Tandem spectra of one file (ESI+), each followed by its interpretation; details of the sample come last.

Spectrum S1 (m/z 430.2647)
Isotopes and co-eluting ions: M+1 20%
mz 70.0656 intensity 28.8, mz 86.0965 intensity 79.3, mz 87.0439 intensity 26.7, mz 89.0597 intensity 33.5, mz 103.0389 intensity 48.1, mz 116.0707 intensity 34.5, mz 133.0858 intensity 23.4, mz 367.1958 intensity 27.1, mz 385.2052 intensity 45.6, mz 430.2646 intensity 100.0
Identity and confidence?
Ion formula probably C18H40NO10+. A better scan would help confirm this. (p = 0.81). RT 5.8 min. CE 30.

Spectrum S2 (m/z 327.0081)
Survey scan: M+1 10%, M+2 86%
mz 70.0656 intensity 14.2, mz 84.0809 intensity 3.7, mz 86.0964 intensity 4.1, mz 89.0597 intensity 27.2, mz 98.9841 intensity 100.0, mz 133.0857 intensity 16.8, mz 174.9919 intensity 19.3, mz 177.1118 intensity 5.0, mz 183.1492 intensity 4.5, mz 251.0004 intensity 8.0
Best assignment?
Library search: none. No confident formula. Fragments with one fitting formula: 89.0597 C4H9O2+, 70.0656 C4H8N+. RT 5.8 min. CE 30.

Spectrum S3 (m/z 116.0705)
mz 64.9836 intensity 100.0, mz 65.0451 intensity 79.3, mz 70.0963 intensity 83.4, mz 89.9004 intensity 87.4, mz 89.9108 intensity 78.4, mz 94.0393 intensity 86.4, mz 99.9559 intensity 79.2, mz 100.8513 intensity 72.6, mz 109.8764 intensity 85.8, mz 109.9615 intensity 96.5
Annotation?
Ion formula probably C5H10NO2+. A better scan would help confirm this. Much of the strong signal is not assigned to this ion. The spectrum may be mixed. RT 5.8 min. CE 30.

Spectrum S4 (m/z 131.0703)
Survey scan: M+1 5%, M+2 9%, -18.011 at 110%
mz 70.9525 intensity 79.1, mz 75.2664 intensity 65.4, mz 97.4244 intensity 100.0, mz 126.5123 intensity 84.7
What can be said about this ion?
Ion formula probably C6H11O3+. A better scan would help confirm this. Much of the strong signal is not assigned to this ion. RT 5.8 min. CE 30.

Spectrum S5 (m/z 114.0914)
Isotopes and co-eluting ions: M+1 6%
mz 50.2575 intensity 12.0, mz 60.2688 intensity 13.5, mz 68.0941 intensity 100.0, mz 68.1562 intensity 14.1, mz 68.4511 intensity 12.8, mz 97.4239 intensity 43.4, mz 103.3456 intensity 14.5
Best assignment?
Composition C6H12NO+; not identified further. This ion alone may not settle the call. Much of the strong signal is not assigned to this ion. RT 5.8 min. CE 30.

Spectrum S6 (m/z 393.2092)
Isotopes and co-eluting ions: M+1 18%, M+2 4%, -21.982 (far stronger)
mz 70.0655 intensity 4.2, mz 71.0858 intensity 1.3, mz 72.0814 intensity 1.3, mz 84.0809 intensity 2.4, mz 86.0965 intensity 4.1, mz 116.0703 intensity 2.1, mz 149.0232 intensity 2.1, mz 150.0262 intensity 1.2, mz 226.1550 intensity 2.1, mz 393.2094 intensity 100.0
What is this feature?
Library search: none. No confident formula. Fragments with one fitting formula: 116.0703 C5H10NO2+, 86.0965 C5H12N+, 84.0809 C5H10N+, 72.0814 C4H10N+, 70.0655 C4H8N+. RT 5.8 min. CE 30.

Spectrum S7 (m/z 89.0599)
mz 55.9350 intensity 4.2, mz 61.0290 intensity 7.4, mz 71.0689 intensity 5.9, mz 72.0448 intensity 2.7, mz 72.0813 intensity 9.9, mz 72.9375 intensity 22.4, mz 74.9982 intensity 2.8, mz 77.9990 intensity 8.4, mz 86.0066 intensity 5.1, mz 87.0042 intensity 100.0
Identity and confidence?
Composition C4H9O2+; not identified further. A better scan would help confirm this. Much of the strong signal is not assigned to this ion. The spectrum may be mixed. RT 5.9 min. CE 30.

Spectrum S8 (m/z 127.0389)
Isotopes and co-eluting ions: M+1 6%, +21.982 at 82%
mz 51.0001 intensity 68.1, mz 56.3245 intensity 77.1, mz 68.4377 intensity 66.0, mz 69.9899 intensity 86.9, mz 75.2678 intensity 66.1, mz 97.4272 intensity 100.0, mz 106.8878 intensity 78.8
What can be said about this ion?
Ion formula probably C6H7O3+. Much of the strong signal is not assigned to this ion. RT 5.9 min. CE 30.

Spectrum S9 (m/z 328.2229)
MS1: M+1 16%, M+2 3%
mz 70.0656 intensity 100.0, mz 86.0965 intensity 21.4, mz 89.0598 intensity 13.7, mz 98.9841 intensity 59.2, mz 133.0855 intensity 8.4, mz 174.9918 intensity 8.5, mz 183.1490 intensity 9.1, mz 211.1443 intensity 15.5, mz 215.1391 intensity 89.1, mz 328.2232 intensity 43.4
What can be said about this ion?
[M+H]+ of C16H29N3O4; a weak lead is CCC(C)C(NC(=O)C1CCCN1C(=O)C(N)C(C)C)C(=O)O or something close to it. (p = 0.52). RT 5.9 min. CE 30.
Ranked candidates for C16H29N3O4 [M+H]+: Ile-Pro-Val, CCC(C)C(N)C(=O)N1CCCC1C(=O)NC(C(=O)O)C(C)C 0.28; Leu-Pro-Val, CC(C)CC(N)C(=O)N1CCCC1C(=O)NC(C(=O)O)C(C)C 0.10; CCC(C)C(NC(=O)C1CCCN1C(=O)C(N)C(C)C)C(=O)O 0.03; other 0.59

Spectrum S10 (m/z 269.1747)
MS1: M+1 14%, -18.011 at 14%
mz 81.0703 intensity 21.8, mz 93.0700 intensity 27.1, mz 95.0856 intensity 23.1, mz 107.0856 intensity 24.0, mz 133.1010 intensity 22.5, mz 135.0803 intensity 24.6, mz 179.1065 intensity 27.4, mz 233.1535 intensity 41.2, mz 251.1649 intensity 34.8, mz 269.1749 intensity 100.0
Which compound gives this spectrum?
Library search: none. No confident formula. Losses from the precursor: H2O to 251.1649, 2 H2O to 233.1535. Fragments with one fitting formula: 135.0803 C9H11O+, 107.0856 C8H11+, 95.0856 C7H11+, 93.0700 C7H9+, 81.0703 C6H9+. RT 5.9 min. CE 30.

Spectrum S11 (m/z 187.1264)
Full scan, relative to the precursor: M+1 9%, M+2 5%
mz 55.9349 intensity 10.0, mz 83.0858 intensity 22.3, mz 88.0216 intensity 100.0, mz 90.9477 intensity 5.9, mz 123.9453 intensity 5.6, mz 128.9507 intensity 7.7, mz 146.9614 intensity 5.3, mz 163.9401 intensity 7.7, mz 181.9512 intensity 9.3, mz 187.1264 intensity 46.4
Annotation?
[M+H]+ of C9H18N2S; a weak lead is 3-cyclohexyl-1,1-dimethylthiourea, CN(C)C(=S)NC1CCCCC1 or something close to it. (p = 0.52). RT 5.9 min. CE 30.
Ranked candidates for C9H18N2S [M+H]+: 3-cyclohexyl-1,1-dimethylthiourea, CN(C)C(=S)NC1CCCCC1 0.47; other 0.53

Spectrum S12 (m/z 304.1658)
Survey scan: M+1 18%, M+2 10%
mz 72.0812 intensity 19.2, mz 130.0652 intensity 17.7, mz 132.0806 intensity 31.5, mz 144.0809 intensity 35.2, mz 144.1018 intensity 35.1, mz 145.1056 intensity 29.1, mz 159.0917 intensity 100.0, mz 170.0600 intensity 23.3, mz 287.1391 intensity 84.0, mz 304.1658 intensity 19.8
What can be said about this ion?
[M+H]+ of C16H21N3O3; a weak lead is Val-trp, CC(C)C(N)C(=O)NC(Cc1c[nH]c2ccccc12)C(=O)O or something close to it. (p = 0.68). RT 6.0 min. CE 30.
Ranked candidates for C16H21N3O3 [M+H]+: Val-trp, CC(C)C(N)C(=O)NC(Cc1c[nH]c2ccccc12)C(=O)O 0.68; tryptophylvaline, CC(C)C(NC(=O)C(N)Cc1c[nH]c2ccccc12)C(=O)O 0.04; 2-(2-aminopentanoylamino)-3-(1H-indol-3-yl)propanoic acid, CCCC(N)C(=O)NC(Cc1c[nH]c2ccccc12)C(=O)O 0.03; other 0.25

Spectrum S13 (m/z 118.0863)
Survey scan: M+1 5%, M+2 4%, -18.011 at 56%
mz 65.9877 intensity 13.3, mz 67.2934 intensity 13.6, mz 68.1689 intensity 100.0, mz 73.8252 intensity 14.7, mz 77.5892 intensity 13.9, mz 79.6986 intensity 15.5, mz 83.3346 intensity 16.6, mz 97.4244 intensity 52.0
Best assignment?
Ion formula probably C5H12NO2+. A better scan would help confirm this. Much of the strong signal is not assigned to this ion. RT 6.0 min. CE 30.

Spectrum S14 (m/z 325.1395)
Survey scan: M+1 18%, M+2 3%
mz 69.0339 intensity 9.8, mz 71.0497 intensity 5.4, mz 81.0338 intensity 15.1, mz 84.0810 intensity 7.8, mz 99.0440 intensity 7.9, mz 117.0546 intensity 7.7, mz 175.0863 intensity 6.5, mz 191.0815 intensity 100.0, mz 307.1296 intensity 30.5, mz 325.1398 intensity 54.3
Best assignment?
Likely Quinoxalinedione + 2Methyl +, Cc1cc2[nH]c(=O)c(=O)n(CC(O)C(O)C(O)CO)c2cc1C (C15H20N2O6, [M+H]+). (p = 0.83). RT 6.0 min. CE 30.
Ranked candidates for C15H20N2O6 [M+H]+: Quinoxalinedione + 2Methyl +, Cc1cc2[nH]c(=O)c(=O)n(CC(O)C(O)C(O)CO)c2cc1C 0.83; other 0.17

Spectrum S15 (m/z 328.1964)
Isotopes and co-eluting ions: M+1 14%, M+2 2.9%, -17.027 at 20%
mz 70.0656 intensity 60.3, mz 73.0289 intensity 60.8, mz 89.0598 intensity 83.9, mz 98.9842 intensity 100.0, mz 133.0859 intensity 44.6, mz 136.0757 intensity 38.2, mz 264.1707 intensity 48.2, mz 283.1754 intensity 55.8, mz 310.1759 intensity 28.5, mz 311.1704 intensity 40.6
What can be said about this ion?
Composition C13H30NO8+; not identified further. (p = 0.97). RT 6.0 min. CE 30.

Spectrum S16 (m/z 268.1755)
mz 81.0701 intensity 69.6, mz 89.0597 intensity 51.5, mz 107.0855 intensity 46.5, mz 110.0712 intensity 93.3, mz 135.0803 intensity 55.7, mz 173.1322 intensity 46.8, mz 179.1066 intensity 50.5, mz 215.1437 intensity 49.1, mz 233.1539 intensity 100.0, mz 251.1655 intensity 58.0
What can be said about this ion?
Ion formula probably C11H26NO6+. The call may need more than this one scan. (p = 0.73) The spectrum may be mixed. RT 6.0 min. CE 30.

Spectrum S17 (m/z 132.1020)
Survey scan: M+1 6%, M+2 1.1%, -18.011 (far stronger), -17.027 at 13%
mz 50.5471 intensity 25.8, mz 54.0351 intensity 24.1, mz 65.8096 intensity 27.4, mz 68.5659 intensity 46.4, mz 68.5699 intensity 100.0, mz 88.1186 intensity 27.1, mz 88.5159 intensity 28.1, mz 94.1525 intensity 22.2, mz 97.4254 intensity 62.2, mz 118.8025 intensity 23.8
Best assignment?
Composition C6H14NO2+; not identified further. A better scan would help confirm this. Much of the strong signal is not assigned to this ion. RT 6.0 min. CE 30.

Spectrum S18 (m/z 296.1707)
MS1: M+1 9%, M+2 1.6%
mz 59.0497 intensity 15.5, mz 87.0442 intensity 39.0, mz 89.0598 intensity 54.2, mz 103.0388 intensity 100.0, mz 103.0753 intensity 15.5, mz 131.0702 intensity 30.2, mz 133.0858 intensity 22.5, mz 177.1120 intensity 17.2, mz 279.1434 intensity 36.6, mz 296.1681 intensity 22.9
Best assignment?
Ion formula probably C12H26NO7+. (p = 0.75). RT 6.0 min. CE 30.

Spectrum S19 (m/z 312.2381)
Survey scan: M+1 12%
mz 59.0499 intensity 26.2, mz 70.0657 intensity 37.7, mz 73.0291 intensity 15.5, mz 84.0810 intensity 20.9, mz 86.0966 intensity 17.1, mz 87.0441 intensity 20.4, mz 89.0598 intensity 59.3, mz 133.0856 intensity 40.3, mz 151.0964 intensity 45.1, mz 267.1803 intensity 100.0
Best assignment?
Ion formula probably C14H34NO6+. (p = 0.67). RT 6.0 min. CE 30.

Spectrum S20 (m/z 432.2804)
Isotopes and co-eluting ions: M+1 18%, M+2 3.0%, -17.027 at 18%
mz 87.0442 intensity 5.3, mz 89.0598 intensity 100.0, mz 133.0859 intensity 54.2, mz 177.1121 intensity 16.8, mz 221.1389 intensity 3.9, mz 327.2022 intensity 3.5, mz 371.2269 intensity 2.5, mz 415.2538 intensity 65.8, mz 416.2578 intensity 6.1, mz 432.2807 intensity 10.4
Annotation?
Likely Nonaethylene glycol, OCCOCCOCCOCCOCCOCCOCCOCCOCCO (C18H38O10, [M+NH4]+). (p = 0.87). RT 6.0 min. CE 30.
Ranked candidates for C18H38O10 [M+NH4]+: Nonaethylene glycol, OCCOCCOCCOCCOCCOCCOCCOCCOCCO 0.87; other 0.13

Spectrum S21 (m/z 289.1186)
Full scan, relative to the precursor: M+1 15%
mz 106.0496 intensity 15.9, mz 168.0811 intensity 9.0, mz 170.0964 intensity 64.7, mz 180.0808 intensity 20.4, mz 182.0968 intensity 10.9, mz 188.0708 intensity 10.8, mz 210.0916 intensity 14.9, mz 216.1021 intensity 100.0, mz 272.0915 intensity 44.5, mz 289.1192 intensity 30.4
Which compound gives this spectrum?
Tentatively O=C(O)CCC1NC(C(=O)O)Cc2c1[nH]c1ccccc21 (C15H16N2O4, [M+H]+). (p = 0.58). RT 6.1 min. CE 30.
Ranked candidates for C15H16N2O4 [M+H]+: O=C(O)CCC1NC(C(=O)O)Cc2c1[nH]c1ccccc21 0.58; O=C(O)CCC1(C(=O)O)NCCc2c1[nH]c1ccccc21 0.04; other 0.38

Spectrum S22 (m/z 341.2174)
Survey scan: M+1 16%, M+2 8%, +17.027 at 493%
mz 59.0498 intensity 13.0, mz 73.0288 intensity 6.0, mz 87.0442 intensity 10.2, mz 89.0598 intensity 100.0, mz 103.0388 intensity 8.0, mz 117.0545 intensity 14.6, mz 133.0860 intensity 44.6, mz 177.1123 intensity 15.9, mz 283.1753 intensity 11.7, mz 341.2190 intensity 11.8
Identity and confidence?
Ion C15H33O8+, likely [M+H]+ of C15H32O8; structure open. Likely class: Organooxygen compounds. (p = 0.85). RT 6.1 min. CE 30.
Ranked candidates for C15H32O8 [M+H]+: CC(O)COCCOCCOCCOCCOCCOCCO 0.13; OCCCOCCOCCOCCOCCOCCOCCO 0.09; COCCOCCOCCOCCOCCOCCOCCO 0.08; CC(CO)OCCOCCOCCOCCOCCOCCO (in silico) 0.06; other 0.64

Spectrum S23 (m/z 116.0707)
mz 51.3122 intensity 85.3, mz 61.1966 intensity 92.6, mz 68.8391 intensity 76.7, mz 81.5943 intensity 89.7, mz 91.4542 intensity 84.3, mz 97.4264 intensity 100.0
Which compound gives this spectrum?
Ion formula probably C5H10NO2+. A better scan would help confirm this. Much of the strong signal is not assigned to this ion. The spectrum may be mixed. RT 6.1 min. CE 30.

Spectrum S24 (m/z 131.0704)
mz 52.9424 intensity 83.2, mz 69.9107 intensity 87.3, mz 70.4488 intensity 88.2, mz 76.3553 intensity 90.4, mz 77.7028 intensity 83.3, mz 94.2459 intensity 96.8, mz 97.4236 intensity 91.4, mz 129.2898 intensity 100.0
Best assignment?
Ion formula probably C6H11O3+. Possibly formed in the source. Much of the strong signal is not assigned to this ion. The spectrum may be mixed. RT 6.1 min. CE 30.

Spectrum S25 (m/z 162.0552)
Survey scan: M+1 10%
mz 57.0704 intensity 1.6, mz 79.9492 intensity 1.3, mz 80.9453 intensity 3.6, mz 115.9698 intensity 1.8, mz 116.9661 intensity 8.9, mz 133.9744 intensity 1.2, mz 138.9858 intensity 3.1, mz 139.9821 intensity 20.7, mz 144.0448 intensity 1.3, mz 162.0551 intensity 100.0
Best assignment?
Ion formula probably C9H8NO2+. The call may need more than this one scan. RT 6.1 min. CE 30.

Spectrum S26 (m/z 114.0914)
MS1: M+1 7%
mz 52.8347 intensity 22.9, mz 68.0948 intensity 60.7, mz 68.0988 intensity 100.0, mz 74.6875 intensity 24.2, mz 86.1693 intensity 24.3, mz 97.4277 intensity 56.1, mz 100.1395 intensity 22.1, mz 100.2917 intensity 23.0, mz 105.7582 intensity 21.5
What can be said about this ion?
Ion formula probably C6H12NO+. A better scan would help confirm this. Much of the strong signal is not assigned to this ion. RT 6.1 min. CE 30.

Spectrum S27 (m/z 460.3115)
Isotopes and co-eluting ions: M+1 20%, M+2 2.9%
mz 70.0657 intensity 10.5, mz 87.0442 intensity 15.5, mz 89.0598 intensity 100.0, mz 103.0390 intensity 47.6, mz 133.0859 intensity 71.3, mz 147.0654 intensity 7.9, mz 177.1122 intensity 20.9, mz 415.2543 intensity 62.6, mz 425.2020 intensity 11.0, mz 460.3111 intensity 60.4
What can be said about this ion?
Tentatively PEG-10EO, CCOCCOCCOCCOCCOCCOCCOCCOCCOCCO (C20H42O10, [M+NH4]+). (p = 0.53). RT 6.1 min. CE 30.
Ranked candidates for C20H42O10 [M+NH4]+: PEG-10EO, CCOCCOCCOCCOCCOCCOCCOCCOCCOCCO 0.53; other 0.47

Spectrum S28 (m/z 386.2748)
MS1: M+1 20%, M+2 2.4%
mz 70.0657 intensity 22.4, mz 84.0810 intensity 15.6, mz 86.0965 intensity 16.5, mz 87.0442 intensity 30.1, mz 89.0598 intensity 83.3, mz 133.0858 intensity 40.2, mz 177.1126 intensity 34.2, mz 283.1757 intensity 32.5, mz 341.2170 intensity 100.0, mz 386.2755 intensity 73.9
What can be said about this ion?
Ion formula probably C17H40NO8+. The call may need more than this one scan. (p = 0.58). RT 6.1 min. CE 30.

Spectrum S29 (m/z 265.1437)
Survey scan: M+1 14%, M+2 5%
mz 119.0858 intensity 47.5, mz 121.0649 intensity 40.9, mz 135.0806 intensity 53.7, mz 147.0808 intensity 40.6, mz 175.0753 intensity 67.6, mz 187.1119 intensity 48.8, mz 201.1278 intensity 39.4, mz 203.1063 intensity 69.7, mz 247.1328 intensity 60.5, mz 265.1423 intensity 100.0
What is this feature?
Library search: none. No confident formula. Losses from the precursor: H2O to 247.1328, CH2O2 + H2O to 201.1278, C6H10O4 to 119.0858. Fragments with one fitting formula: 135.0806 C9H11O+, 121.0649 C8H9O+, 119.0858 C9H11+. RT 6.1 min. CE 30.

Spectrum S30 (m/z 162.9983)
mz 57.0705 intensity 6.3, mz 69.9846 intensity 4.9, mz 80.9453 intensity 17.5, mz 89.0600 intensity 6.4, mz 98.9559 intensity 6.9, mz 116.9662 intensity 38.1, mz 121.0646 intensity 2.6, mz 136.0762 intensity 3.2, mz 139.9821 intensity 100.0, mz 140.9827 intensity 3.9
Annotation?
Reads as inorganic or metal-containing ion. (p = 0.80) The spectrum may be mixed. RT 6.1 min. CE 30.

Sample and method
Mass spectrometer: Thermo Scientific Q Exactive Plus
MassIVE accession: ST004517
